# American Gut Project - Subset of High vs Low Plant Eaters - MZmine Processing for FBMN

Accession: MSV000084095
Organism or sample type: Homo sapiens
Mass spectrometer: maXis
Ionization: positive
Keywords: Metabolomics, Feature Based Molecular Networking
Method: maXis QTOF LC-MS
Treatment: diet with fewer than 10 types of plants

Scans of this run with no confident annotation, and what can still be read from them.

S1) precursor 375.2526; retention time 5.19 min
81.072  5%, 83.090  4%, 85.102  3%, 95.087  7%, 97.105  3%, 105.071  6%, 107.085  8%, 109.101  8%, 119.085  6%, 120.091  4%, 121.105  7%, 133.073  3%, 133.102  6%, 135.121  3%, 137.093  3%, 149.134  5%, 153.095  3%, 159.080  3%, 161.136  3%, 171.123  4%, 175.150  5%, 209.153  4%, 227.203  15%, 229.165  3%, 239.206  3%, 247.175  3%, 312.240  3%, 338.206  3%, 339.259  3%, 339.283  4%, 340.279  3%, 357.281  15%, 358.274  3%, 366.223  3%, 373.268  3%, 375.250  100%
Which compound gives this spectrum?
Fragments with one fitting formula: 133.102 C10H13+, 105.071 C8H9+, 95.087 C7H11+.

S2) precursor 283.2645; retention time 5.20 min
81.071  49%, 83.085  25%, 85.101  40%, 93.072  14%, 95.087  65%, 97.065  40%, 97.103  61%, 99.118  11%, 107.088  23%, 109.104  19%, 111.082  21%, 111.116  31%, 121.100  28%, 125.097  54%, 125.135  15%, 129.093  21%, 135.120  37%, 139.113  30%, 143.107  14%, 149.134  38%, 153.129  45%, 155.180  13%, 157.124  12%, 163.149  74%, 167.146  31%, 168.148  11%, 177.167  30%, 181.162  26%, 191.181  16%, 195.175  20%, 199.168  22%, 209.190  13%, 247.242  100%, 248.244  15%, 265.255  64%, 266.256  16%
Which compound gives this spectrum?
Losses from the precursor: H2O to 265.255. Composition C18H35O2+; not identified further. This scan alone may not settle the call.

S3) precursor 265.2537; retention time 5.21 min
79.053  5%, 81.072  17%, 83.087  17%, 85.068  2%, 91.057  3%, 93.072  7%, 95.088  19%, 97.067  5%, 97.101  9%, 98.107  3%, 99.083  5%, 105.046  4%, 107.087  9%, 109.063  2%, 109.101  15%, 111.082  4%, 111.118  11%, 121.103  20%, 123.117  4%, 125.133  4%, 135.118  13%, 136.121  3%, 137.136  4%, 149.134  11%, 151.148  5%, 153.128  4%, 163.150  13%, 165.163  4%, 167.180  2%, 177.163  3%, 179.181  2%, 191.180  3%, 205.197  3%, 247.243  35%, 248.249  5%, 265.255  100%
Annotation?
Losses from the precursor: H2O to 247.243. Fragment formulas: 247.243 C18H31+, 121.103 C9H13+. Composition C18H33O+; not identified further. Likely class: Fatty Acyls. (p = 1.00)

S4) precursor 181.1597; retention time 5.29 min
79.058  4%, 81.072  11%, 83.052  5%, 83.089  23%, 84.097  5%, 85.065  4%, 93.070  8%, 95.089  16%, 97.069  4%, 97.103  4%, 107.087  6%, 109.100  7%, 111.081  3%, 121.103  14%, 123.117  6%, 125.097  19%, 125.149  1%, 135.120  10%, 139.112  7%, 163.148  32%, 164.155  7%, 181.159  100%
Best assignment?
Losses from the precursor: C4H8 to 125.097. Fragments with one fitting formula: 125.097 C8H13O+, 107.087 C8H11+, 85.065 C5H9O+.

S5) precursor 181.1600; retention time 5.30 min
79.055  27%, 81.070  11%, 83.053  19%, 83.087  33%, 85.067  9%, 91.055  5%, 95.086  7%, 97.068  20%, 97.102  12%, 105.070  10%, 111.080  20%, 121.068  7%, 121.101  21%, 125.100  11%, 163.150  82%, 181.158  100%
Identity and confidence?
Losses from the precursor: H2O to 163.150. Fragments with one fitting formula: 97.102 C7H13+, 83.087 C6H11+, 79.055 C6H7+.

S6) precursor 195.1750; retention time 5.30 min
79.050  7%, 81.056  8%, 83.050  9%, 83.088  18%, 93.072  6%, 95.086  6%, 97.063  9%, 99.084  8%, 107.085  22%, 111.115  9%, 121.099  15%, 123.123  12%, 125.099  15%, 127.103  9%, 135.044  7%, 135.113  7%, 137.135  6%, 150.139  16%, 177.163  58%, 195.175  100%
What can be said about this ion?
Fragments: 95.086 C7H11+, 83.050 C5H7O+. Composition C13H23O+; not identified further.

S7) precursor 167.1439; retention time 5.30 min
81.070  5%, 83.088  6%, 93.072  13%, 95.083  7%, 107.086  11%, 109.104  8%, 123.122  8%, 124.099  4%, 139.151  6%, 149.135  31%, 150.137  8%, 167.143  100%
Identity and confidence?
Composition C11H19O+; not identified further. This scan alone may not settle the call.

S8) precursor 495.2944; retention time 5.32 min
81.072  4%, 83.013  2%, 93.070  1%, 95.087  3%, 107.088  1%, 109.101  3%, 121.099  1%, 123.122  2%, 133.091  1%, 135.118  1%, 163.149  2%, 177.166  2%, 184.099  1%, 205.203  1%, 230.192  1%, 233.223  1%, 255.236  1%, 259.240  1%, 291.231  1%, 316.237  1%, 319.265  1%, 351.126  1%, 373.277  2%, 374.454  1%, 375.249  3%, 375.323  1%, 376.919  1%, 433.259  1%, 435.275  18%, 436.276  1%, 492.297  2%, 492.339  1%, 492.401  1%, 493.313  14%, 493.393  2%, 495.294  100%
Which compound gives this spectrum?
Losses from the precursor: C2H4O2 to 435.275. Fragments: 435.275 C23H40NaO6+, 95.087 C7H11+. Tentative composition C25H44NaO8+.

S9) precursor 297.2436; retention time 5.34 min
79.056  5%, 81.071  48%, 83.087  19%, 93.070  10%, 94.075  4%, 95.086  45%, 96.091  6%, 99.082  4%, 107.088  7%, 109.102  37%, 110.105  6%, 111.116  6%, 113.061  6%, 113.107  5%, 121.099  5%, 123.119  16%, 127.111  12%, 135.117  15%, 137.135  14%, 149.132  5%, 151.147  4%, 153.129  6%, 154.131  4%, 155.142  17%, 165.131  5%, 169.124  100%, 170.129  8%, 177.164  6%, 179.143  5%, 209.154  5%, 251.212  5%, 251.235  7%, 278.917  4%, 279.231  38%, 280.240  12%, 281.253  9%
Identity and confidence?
Composition C18H33O3+; not identified further. This scan alone may not settle the call. (p = 0.98)

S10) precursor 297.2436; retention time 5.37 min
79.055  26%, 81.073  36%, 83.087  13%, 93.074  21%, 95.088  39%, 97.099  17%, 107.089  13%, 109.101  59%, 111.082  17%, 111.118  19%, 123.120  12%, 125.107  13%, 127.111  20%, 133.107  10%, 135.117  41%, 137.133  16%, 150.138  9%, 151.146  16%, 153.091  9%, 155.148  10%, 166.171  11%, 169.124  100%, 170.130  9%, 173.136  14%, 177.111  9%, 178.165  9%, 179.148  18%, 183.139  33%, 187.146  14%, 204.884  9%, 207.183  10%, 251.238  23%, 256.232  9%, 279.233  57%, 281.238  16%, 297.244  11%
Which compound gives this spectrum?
Losses from the precursor: H2O to 279.233. Fragments: 279.233 C18H31O2+, 169.124 C10H17O2+, 135.117 C10H15+. Composition C18H33O3+; not identified further.

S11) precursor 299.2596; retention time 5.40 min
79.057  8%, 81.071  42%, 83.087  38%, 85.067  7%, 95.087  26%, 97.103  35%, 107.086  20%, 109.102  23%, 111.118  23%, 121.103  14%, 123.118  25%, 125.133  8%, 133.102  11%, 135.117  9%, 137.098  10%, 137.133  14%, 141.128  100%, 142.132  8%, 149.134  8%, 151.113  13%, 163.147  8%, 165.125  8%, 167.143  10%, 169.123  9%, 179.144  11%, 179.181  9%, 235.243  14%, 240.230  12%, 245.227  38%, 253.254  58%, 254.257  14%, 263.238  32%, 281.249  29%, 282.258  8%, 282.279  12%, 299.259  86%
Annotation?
Losses from the precursor: CH2O2 to 253.254. Peaks explained: 253.254 C17H33O+, 141.128 C9H17O+, 97.103 C7H13+, 81.071 C6H9+. C18H35O3+; most likely C18H34O3 as [M+H]+. No structure assigned. (p = 0.87).
Candidates for C18H34O3 [M+H]+, with the chance of each: 10-Oxooctadecanoic acid, CCCCCCCCC(=O)CCCCCCCCC(=O)O (0.26) | FA 18:1+1O, CCCCCCCCC1OC1CCCCCCCC(=O)O (0.05) | not listed (0.69)

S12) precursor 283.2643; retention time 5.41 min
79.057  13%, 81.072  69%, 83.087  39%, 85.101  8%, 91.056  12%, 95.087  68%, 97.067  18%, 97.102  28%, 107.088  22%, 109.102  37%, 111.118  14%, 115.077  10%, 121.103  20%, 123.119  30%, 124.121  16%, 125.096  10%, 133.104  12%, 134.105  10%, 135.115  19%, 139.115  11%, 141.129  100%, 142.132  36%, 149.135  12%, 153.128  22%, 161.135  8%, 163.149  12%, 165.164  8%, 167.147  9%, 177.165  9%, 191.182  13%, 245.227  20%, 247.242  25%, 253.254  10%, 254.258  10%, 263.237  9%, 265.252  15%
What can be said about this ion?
Composition C18H35O2+; not identified further. This scan alone may not settle the call. (p = 0.98)

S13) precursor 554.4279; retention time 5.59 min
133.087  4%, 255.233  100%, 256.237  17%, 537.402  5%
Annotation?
Likely CCCCCCCCCCCCCC(=O)OCCOCCOCCOCCOCCOCCOCCO or a close isomer (C28H56O9, [M+NH4]+). Likely class: Fatty Acyls. (p = 0.74).
Candidates for C28H56O9 [M+NH4]+, with the chance of each: CCCCCCCCCCCCCC(=O)OCCOCCOCCOCCOCCOCCOCCO (0.74) | not listed (0.26)

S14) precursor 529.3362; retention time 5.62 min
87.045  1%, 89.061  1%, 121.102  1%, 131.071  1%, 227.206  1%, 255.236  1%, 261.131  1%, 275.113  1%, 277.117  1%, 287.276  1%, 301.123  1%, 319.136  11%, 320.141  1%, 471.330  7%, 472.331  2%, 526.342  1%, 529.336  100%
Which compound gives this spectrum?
Fragments with one fitting formula: 131.071 C6H11O3+, 89.061 C4H9O2+, 87.045 C4H7O2+.

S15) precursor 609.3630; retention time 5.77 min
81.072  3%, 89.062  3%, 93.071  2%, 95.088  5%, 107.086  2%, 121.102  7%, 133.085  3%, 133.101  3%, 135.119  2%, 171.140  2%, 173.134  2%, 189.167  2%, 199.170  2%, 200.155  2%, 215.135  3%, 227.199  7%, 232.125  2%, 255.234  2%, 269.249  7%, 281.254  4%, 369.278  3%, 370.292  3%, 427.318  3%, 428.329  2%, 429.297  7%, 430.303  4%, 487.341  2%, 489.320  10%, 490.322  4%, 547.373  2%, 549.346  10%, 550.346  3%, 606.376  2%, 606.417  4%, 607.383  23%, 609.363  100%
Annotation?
Fragments with one fitting formula: 171.140 C10H19O2+, 121.102 C9H13+, 93.071 C7H9+.

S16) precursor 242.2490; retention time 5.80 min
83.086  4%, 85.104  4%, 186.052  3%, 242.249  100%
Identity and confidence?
Tentative composition C15H32NO+.
